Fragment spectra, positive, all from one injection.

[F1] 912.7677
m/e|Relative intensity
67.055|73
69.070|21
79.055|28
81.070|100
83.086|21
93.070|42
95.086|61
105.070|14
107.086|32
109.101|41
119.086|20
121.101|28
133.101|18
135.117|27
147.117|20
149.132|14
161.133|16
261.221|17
Fragments with one fitting formula: 161.133 C12H17+, 149.132 C11H17+, 147.117 C11H15+, 135.117 C10H15+, 133.101 C10H13+, 121.101 C9H13+, 119.086 C9H11+, 109.101 C8H13+, 107.086 C8H11+, 105.070 C8H9+, 95.086 C7H11+, 93.070 C7H9+, 83.086 C6H11+, 81.070 C6H9+, 79.055 C6H7+, 69.070 C5H9+. No confident formula. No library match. Retention time: 648 s.

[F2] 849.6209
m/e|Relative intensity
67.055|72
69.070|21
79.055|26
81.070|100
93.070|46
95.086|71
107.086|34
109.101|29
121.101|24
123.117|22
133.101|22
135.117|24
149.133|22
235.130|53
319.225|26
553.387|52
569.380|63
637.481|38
Fragments with one fitting formula: 149.133 C11H17+, 135.117 C10H15+, 133.101 C10H13+, 123.117 C9H15+, 121.101 C9H13+, 109.101 C8H13+, 107.086 C8H11+, 95.086 C7H11+, 93.070 C7H9+, 81.070 C6H9+, 79.055 C6H7+, 69.070 C5H9+, 67.055 C5H7+. No confident formula. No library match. Retention time: 649 s.

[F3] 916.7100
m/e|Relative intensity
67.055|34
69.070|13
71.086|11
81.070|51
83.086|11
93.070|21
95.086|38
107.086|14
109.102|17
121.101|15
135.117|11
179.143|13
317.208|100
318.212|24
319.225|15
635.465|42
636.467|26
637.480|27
Tentative composition C57H96NaO7+. Retention time: 658 s.

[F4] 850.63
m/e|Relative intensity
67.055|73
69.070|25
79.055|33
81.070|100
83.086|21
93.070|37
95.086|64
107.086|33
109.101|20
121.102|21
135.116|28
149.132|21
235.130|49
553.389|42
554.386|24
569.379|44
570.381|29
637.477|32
Fragments with one fitting formula: 149.132 C11H17+, 135.116 C10H15+, 121.102 C9H13+, 109.101 C8H13+, 107.086 C8H11+, 95.086 C7H11+, 93.070 C7H9+, 83.086 C6H11+, 81.070 C6H9+, 79.055 C6H7+, 69.070 C5H9+, 67.055 C5H7+. No confident formula. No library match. Retention time: 645 s.

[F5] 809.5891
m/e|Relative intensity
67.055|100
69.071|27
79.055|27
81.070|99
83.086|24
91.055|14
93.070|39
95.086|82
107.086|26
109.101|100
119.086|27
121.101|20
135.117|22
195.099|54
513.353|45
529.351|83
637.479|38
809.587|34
Fragments with one fitting formula: 135.117 C10H15+, 121.101 C9H13+, 119.086 C9H11+, 109.101 C8H13+, 107.086 C8H11+, 95.086 C7H11+, 93.070 C7H9+, 91.055 C7H7+, 83.086 C6H11+, 81.070 C6H9+, 69.071 C5H9+, 67.055 C5H7+. No confident formula. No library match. Retention time: 648 s.

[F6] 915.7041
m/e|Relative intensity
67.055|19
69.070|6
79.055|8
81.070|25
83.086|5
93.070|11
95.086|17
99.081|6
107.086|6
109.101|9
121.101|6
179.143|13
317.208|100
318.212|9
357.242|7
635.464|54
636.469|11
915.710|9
Fragments with one fitting formula: 121.101 C9H13+, 109.101 C8H13+, 107.086 C8H11+, 99.081 C6H11O+, 95.086 C7H11+, 93.070 C7H9+, 83.086 C6H11+, 81.070 C6H9+, 79.055 C6H7+, 69.070 C5H9+, 67.055 C5H7+. No confident formula. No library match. Retention time: 660 s.

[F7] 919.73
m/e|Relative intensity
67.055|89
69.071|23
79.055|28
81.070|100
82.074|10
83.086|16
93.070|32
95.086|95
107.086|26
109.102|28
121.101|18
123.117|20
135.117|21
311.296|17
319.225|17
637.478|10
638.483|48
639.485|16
Tentative composition C57H98NaO7+. What was isolated is the M+2 isotope of that ion. Retention time: 633 s.

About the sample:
Species: Euphorbiaceae
Acquired on: Q-Exactive Plus
Study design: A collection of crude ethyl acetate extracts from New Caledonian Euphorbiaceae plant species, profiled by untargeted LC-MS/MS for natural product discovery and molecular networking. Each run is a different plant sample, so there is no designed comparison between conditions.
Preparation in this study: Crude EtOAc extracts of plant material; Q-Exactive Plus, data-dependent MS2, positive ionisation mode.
Extract: ethyl acetate
Setting: New Caledonia
Method: Q-Exactive Plus, ddMS2, positive mode
Material: plant crude extract
Dataset: New Caledonian Euphorbiaceae part1
